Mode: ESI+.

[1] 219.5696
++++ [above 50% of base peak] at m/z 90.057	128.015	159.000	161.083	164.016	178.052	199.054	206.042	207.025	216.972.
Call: Not annotated. RT = 73 s

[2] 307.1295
++++ [above 50% of base peak] at m/z 307.130 [C15H19N2O5+ (precursor)].
++ [5-20%] at m/z 247.108 [C13H15N2O3+ (C2H4O2 lost)]	265.118 [C13H17N2O4+ (C2H2O lost)]	289.119 [C15H17N2O4+ (H2O lost)].
+ [below 5%] at m/z 175.040 [C10H7O3+]	178.087 [C10H12NO2+]	202.085 [C12H12NO2+]	206.080 [C11H12NO3+]	219.118	229.096 [C13H13N2O2+ (C2H6O3 lost)].
Call: Tentative composition C15H19N2O5+. A better scan would help confirm this. Confidence 0.78. RT = 123 s

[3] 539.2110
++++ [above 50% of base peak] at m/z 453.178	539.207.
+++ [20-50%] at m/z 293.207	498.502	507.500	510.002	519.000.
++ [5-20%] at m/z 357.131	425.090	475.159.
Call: Tentative composition C24H36NaO12+. Another ion of the same compound would help confirm this. RT = 230 s

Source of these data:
Sample origin: Citrus sinensis
MS platform: maXis 4G
Preparation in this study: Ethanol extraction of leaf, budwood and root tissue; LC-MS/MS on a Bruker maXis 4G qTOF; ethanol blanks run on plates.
Genotype: rootstock Swingle
Disease rating: 1
Strain: Hamlin scion
Setting: orchard grove
Material: Leaf
Extract: ethanol
Study: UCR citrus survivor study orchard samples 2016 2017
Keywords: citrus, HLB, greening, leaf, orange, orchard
